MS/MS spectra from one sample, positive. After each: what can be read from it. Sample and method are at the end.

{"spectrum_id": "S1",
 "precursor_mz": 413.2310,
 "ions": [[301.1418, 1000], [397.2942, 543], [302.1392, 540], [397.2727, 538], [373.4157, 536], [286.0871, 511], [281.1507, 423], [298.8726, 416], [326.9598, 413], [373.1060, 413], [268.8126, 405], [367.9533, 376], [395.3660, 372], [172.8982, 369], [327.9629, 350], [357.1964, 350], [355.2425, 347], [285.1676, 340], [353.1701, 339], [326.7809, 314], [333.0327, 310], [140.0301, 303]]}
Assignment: Ion formula probably C23H34NaO5+. RT 1.1 min.

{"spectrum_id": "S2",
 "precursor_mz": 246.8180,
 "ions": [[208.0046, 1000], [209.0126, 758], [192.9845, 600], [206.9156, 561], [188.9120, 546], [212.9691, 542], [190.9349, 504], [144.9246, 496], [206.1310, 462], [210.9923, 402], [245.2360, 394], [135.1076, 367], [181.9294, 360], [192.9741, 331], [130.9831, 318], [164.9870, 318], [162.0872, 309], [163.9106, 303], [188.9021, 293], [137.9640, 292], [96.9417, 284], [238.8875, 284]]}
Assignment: Reads as inorganic or metal-containing ion. RT 1.1 min.

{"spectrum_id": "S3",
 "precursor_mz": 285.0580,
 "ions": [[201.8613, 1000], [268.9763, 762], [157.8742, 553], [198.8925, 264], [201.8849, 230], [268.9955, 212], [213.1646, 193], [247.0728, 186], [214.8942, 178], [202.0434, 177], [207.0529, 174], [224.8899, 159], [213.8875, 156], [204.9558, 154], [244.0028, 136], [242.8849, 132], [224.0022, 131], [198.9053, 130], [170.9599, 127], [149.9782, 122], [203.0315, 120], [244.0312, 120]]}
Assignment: Reads as inorganic or metal-containing ion. RT 1.1 min.

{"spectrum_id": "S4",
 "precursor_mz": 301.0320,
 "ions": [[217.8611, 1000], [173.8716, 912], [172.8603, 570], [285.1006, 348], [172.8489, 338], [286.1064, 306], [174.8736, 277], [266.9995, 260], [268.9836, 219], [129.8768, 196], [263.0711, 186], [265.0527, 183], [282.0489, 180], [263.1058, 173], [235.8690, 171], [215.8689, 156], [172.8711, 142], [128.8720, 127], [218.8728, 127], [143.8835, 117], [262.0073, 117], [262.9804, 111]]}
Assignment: Reads as inorganic or metal-containing ion. RT 1.1 min.

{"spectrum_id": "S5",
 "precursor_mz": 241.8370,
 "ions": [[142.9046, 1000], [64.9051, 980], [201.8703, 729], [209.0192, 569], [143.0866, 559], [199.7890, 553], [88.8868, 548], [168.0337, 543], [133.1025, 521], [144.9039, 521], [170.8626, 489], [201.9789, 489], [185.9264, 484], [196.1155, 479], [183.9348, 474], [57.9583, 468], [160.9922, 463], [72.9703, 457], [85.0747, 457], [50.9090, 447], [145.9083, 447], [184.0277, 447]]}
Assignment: Reads as inorganic or metal-containing ion. RT 1.2 min.

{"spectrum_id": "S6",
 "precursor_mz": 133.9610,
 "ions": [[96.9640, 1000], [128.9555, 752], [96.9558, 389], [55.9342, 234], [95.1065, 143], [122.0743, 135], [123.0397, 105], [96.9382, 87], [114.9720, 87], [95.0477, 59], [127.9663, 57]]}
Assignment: Reads as inorganic or metal-containing ion. RT 1.2 min.

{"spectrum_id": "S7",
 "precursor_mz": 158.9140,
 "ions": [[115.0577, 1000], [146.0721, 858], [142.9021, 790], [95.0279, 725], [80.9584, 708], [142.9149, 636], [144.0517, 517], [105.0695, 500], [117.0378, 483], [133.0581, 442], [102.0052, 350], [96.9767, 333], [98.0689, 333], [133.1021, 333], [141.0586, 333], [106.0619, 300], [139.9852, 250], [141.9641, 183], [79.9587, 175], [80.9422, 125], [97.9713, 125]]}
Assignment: No confident formula. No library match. RT 1.2 min.

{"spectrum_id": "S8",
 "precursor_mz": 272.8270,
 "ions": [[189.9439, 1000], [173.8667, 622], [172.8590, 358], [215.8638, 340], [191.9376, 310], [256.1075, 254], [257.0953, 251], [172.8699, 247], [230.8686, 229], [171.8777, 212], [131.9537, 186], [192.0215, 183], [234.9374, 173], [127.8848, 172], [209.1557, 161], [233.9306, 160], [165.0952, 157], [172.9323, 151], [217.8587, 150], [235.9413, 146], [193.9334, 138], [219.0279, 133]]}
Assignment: Reads as inorganic or metal-containing ion. RT 1.2 min.

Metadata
Acquired on: Xevo TQ MS
Run type: blank
Data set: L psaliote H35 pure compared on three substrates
